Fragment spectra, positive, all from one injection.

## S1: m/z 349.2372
107.085 8.0 (C8H11+)
133.101 5.7 (C10H13+)
147.116 5.8 (C11H15+)
159.117 7.7 (C12H15+)
283.205 9.8 (C20H27O+ (CH6O3 lost))
295.205 7.7 (C21H27O+ (3 H2O lost))
301.216 14.7 (C20H29O2+ (CH4O2 lost))
313.215 11.9 (C21H29O2+ (2 H2O lost))
331.226 6.0 (C21H31O3+ (H2O lost))
349.237 100.0 (precursor)
Which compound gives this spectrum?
[M+H]+ of C21H32O4; best candidate, uncertain: Alfadolone, CC12CC(=O)C3C(CCC4CC(O)CCC43C)C1CCC2C(=O)CO. Observed at 3.4 min.
Candidates for C21H32O4 [M+H]+, with the chance of each: Alfadolone, CC12CC(=O)C3C(CCC4CC(O)CCC43C)C1CCC2C(=O)CO, p=0.61 | CC(=O)C1(O)CCC2C3CCC4CC(O)CCC4(C)C3C(=O)CC21C, p=0.07 | CC12CCCCC1CCC1C2C2CC3(C(O)O2)C(C(=O)CO)CCC13, p=0.05 | CC12CCC(O)CC1CCC1C2C(=O)CC2(C)C1CCC(=O)C2(C)O, p=0.04 | something else, p=0.23

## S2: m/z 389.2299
86.096 0.7
98.104 0.7
120.962 0.6
244.266 0.9
325.958 0.9
366.338 0.8
371.218 23.5 (C21H32NaO4+ (H2O lost))
372.223 1.4
389.229 100.0 (precursor)
Identity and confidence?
[M+Na]+ of C21H34O5; best candidate, uncertain: Arbaprostil, CCCCCC(C)(O)C=CC1C(O)CC(=O)C1CC=CCCCC(=O)O. Observed at 3.4 min.
Candidates for C21H34O5 [M+Na]+, with the chance of each: Arbaprostil, CCCCCC(C)(O)C=CC1C(O)CC(=O)C1CC=CCCCC(=O)O, p=0.68 | Prostaglandin E2 methyl ester, CCCCCC(O)C=CC1C(O)CC(=O)C1CC=CCCCC(=O)OC, p=0.04 | something else, p=0.28

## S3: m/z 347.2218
123.080 4.6 (C8H11O+)
173.133 6.3 (C13H17+)
201.125 4.5
209.132 6.0
253.158 4.8 (C18H21O+ (C3H10O3 lost))
269.189 6.3 (C19H25O+ (C2H6O3 lost))
281.190 5.1 (C20H25O+ (CH6O3 lost))
293.190 4.8 (C21H25O+ (3 H2O lost))
299.200 24.8 (C20H27O2+ (CH4O2 lost))
347.222 100.0 (precursor)
Annotation?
Tentative composition C21H31O4+. Observed at 3.5 min.

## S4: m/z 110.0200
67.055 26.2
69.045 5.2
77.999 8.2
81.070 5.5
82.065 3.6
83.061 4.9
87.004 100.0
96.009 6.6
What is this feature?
Probably not a sample metabolite as such: magnesium adduct ion, MgC2H4N3O+. This scan alone may not settle the call. Observed at 3.5 min.

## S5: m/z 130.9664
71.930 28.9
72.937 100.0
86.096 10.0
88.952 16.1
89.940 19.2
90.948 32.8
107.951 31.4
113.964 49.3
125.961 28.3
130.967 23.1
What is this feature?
Likely inorganic or metal-containing ion. Observed at 3.6 min.

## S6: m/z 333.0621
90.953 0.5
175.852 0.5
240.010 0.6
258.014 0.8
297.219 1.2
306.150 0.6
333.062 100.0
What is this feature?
The ion is C12H14N4NaO4S+. Another ion of the same compound would help confirm this. Observed at 3.6 min.

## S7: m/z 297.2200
85.065 25.0 (C5H9O+)
95.086 9.3 (C7H11+)
133.065 8.8 (C9H9O+)
157.101 20.8 (C12H13+)
159.117 20.8 (C12H15+)
171.117 8.2 (C13H15+)
223.148 18.3 (C17H19+ (C4H10O lost))
232.929 22.9
279.208 31.2
297.220 100.0 (precursor)
What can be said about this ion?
The ion is C21H29O+. Observed at 3.6 min.
Candidates, with the chance of each: CC(=O)C1CCC2C3=CC=C4C=CCCC4(C)C3CCC12C as [M+H]+, p=0.34 | 7-Dehydropregnenolone, CC(=O)C1CCC2C3=CC=C4CC(O)CCC4(C)C3CCC12C as [M+H-H2O]+, p=0.18 | something else, p=0.48

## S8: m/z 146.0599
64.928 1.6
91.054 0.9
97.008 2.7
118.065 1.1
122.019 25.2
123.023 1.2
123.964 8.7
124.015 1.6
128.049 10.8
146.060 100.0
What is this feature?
The ion is C9H8NO+. Observed at 3.6 min.

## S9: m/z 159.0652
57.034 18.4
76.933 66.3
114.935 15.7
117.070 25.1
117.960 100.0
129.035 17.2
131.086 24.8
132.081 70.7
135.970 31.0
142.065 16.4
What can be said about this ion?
Tentative composition C7H11O4+. This scan alone may not settle the call. Much of the strong signal is not assigned to this ion. Observed at 3.7 min.

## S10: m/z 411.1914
64.978 2.5
80.875 3.0
113.006 3.1
145.028 20.6 (C9H5O2+)
147.044 39.9 (C9H7O2+ coumaroyl acylium)
177.055 100.0 (C10H9O3+ feruloyl acylium)
218.117 4.8 (C13H16NO2+ from *CCCCNC(=O)C=Cc1ccc(O)cc1)
235.144 17.0 (C13H19N2O2+ from *NCCCCNC(=O)C=Cc1ccc(O)cc1)
265.154 14.4 (C14H21N2O3+)
Identity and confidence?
[M+H]+ of C23H26N2O5, probably COc1cc(C=CC(=O)NCCCCNC(=O)C=Cc2ccc(O)cc2)ccc1O. Observed at 3.7 min.
Candidates for C23H26N2O5 [M+H]+, with the chance of each: COc1cc(C=CC(=O)NCCCCNC(=O)C=Cc2ccc(O)cc2)ccc1O, p=0.72 | Coumaroyl feruloylputrescine, COc1cc(C=CC(=O)N(CCCCN)C(=O)C=Cc2ccc(O)cc2)ccc1O, p=0.04 | something else, p=0.24

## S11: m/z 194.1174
58.065 21.3 (C3H8N+)
71.952 27.8
111.968 12.3
112.966 6.9
112.978 10.6
129.978 3.0
130.978 2.5
130.989 10.6
135.044 65.8 (C8H7O2+ (C3H9N lost))
194.117 100.0 (precursor)
Which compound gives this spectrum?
Likely formula C11H16NO2 ([M]+, ion C11H16NO2+). Observed at 3.8 min.
Candidates for C11H16NO2 [M]+, with the chance of each: (4-carboxyphenyl)methyl-trimethylazanium, C[N+](C)(C)Cc1ccc(C(=O)O)cc1, p=0.48 | (3-carboxyphenyl)methyl-trimethylazanium, C[N+](C)(C)Cc1cccc(C(=O)O)c1, p=0.03 | something else, p=0.49

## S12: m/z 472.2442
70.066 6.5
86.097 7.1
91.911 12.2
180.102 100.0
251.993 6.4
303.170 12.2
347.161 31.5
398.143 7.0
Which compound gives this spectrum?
Ranked ion formulas (unconfirmed): C25H34N3O6+ (81% of fragment height). Small ions: 86.097 C5H12N+, 70.066 C4H8N+. Observed at 3.8 min.

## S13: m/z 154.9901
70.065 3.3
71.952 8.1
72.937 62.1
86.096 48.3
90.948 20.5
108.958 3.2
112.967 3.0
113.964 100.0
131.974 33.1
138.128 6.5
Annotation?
Likely inorganic or metal-containing ion. Observed at 3.9 min.

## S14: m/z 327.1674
59.033 3.6
74.076 4.0
178.845 4.4
202.083 46.3 (C10H13NNaO2+)
235.050 18.0
258.067 10.0
327.167 100.0 (precursor)
Best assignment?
Likely formula C17H24N2O3 ([M+Na]+, ion C17H24N2NaO3+). This scan alone may not settle the call. Observed at 3.9 min.

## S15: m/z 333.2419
107.086 10.3 (C8H11+)
121.101 6.4 (C9H13+)
135.117 6.2 (C10H15+)
145.101 9.6 (C11H13+)
147.117 7.7 (C11H15+)
169.028 6.8
187.039 6.8
285.221 8.0 (C20H29O+ (CH4O2 lost))
297.221 6.2 (C21H29O+ (2 H2O lost))
333.242 100.0 (precursor)
What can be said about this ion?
Tentatively Alfaxalone, CC(=O)C1CCC2C3CCC4CC(O)CCC4(C)C3C(=O)CC12C or a related isomer (C21H32O3, [M+H]+). Observed at 4.0 min.
Candidates for C21H32O3 [M+H]+, with the chance of each: Alfaxalone, CC(=O)C1CCC2C3CCC4CC(O)CCC4(C)C3C(=O)CC12C, p=0.46 | CC(=O)C1CCC2C3CCC4CC(O)CCC4(C)C3C3OC3C12C, p=0.06 | something else, p=0.48

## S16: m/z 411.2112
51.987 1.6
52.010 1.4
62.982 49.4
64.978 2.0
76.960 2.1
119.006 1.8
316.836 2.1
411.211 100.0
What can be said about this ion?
Tentative composition C24H31N2O2S+. This scan alone may not settle the call. Observed at 4.0 min.

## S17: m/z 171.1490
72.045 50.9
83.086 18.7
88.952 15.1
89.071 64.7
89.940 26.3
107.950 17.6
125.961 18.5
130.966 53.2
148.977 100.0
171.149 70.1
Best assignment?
Tentative composition C9H19N2O+. Much of the strong signal is not assigned to this ion. Observed at 4.1 min.

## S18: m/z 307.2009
55.055 2.3
83.086 5.6 (C6H11+)
122.096 37.5 (C8H12N+)
126.091 5.1 (C7H12NO+)
164.107 8.7 (C10H14NO+)
182.117 100.0 (C10H16NO2+)
183.121 4.7
247.180 18.5 (C15H23N2O+ (C2H4O2 lost))
307.200 7.0 (precursor)
Which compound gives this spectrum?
Tentative composition C17H27N2O3+. Observed at 4.1 min.

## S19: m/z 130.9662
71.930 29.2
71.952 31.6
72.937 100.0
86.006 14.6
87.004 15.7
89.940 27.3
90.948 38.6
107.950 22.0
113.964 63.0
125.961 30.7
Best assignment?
Likely inorganic or metal-containing ion. Observed at 4.1 min.

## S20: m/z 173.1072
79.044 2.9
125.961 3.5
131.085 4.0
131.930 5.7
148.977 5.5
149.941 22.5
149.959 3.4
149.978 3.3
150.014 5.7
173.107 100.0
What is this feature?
The ion is C11H13N2+. This scan alone may not settle the call. Observed at 4.2 min.

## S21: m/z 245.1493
57.070 7.7 (C4H9+)
61.040 66.8
69.070 62.6 (C5H9+)
71.086 14.5 (C5H11+)
111.117 37.0 (C8H15+)
139.112 100.0 (C9H15O+)
156.138 21.2 (C9H18NO+ (C2H3NO3 lost))
157.122 19.8 (C9H17O2+ (C2H4N2O2 lost))
199.144 8.6 (C10H19N2O2+ (CH2O2 lost))
227.139 8.9 (C11H19N2O3+ (H2O lost))
What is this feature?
[M+H]+ of C11H20N2O4; best candidate, uncertain: 2-(carbamoylcarbamoyl)-2-ethyl-3-methylhexanoic acid, CCCC(C)C(CC)(C(=O)O)C(=O)NC(N)=O. Observed at 4.2 min.
Candidates for C11H20N2O4 [M+H]+, with the chance of each: 2-(carbamoylcarbamoyl)-2-ethyl-3-methylhexanoic acid, CCCC(C)C(CC)(C(=O)O)C(=O)NC(N)=O, p=0.67 | something else, p=0.33

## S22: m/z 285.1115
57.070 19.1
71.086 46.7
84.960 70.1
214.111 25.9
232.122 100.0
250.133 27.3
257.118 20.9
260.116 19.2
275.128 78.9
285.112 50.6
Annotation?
Probably not a sample metabolite as such: calcium adduct ion, CaC11H21N2O4+. Observed at 4.2 min.

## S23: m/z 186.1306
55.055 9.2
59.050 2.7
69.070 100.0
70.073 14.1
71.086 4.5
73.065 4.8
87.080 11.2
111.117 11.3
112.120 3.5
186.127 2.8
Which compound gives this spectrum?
Ranked ion formulas (unconfirmed): C10H20NS+ (59% of fragment height). Top candidate: [M+H]+ of C10H19NS. Assuming C10H20NS+: assigned ions: 111.117 C8H15+, 71.086 C5H11+, 69.070 C5H9+, 55.055 C4H7+. Observed at 4.2 min.

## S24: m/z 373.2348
95.085 3.7 (C7H11+)
107.086 9.3 (C8H11+)
147.117 4.1 (C11H15+)
159.117 3.8 (C12H15+)
161.133 3.6 (C12H17+)
199.148 3.5 (C15H19+)
213.163 7.4 (C16H21+)
355.224 5.9 (C21H32NaO3+ (H2O lost))
355.263 35.5
373.235 100.0 (precursor)
Identity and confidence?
Tentative composition C21H34NaO4+. Observed at 4.4 min.
Candidates for C21H34O4 [M+Na]+, with the chance of each: Tetrahydrocorticosterone, CC12CC(O)C3C(CCC4CC(O)CCC43C)C1CCC2C(=O)CO, p=0.38 | something else, p=0.62

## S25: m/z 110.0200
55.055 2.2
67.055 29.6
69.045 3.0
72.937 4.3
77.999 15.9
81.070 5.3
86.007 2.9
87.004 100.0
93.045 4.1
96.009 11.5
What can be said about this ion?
Probably not a sample metabolite as such: magnesium adduct ion, MgC2H4N3O+. This scan alone may not settle the call. Observed at 4.4 min.

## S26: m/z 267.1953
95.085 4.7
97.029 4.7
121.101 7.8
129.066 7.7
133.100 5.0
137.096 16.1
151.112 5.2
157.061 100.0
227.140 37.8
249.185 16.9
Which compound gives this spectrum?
Tentative composition C16H27O3+. Much of the strong signal is not assigned to this ion. Observed at 4.5 min.

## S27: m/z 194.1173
58.066 17.2 (C3H8N+)
71.952 25.0
107.049 6.0 (C7H7O+ (C4H9NO lost))
111.968 12.6
112.967 8.5
112.978 11.9
130.989 11.8
135.044 65.8 (C8H7O2+ (C3H9N lost))
148.977 3.1
194.117 100.0 (precursor)
Annotation?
Likely formula C11H16NO2 ([M]+, ion C11H16NO2+). Observed at 4.5 min.
Candidates for C11H16NO2 [M]+, with the chance of each: (4-carboxyphenyl)methyl-trimethylazanium, C[N+](C)(C)Cc1ccc(C(=O)O)cc1, p=0.48 | (3-carboxyphenyl)methyl-trimethylazanium, C[N+](C)(C)Cc1cccc(C(=O)O)c1, p=0.03 | something else, p=0.49

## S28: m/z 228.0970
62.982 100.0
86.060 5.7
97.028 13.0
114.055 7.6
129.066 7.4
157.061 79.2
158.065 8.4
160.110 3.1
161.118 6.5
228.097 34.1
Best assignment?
Small ions: 157.061 C6H9N2O3+, 129.066 C5H9N2O2+, 114.055 C5H8NO2+, 97.028 C5H5O2+, 86.060 C4H8NO+. Observed at 4.5 min.

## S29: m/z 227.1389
62.982 27.4
69.034 2.3
86.060 7.3 (C4H8NO+)
97.028 16.1 (C5H5O2+)
114.055 7.4 (C5H8NO2+)
129.066 11.2 (C5H9N2O2+ (C6H10O lost))
132.066 2.2
157.061 100.0 (C6H9N2O3+ from *C1(CC)C(=O)NC(=O)NC1=O)
158.065 2.3
227.138 4.2 (precursor)
Best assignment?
[M+H]+ of C11H18N2O3, probably pentobarbital, CCCC(C)C1(CC)C(=O)NC(=O)NC1=O. Class: Azolidines. Observed at 4.5 min.
Candidates for C11H18N2O3 [M+H]+, with the chance of each: pentobarbital, CCCC(C)C1(CC)C(=O)NC(=O)NC1=O, p=0.74 | something else, p=0.26

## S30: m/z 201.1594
57.070 81.2 (C4H9+)
61.040 40.2
71.086 100.0 (C5H11+)
125.961 5.5
130.040 5.5
143.109 5.7
Identity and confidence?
Likely formula C10H20N2O2 ([M+H]+, ion C10H21N2O2+). Observed at 4.6 min.

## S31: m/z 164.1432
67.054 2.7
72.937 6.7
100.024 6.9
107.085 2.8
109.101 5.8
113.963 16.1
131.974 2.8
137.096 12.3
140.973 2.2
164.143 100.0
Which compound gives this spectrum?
The ion is C11H18N+. This scan alone may not settle the call. Observed at 4.6 min.

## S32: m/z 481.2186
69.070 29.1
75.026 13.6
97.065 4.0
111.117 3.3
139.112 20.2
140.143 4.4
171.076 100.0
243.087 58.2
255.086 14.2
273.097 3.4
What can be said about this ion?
Small ions: 171.076 C7H11N2O3+, 139.112 C9H15O+, 69.070 C5H9+. Observed at 4.7 min.

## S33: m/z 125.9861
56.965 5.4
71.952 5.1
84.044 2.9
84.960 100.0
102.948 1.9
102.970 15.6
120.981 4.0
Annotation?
Probably not a sample metabolite as such: calcium adduct ion, CaC3H4NO2+. Observed at 4.7 min.

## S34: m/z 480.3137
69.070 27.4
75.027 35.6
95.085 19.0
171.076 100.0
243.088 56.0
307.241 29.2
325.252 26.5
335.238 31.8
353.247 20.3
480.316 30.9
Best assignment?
Tentative composition C27H46NO4S+. Observed at 4.7 min.

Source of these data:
Source: Rattus
Mass spectrometer: Q Exactive
Preparation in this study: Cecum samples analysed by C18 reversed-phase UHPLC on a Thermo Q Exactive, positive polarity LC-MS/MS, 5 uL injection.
Material: cecum
Method: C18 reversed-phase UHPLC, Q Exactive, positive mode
Dataset: SEED - Rat Cecum
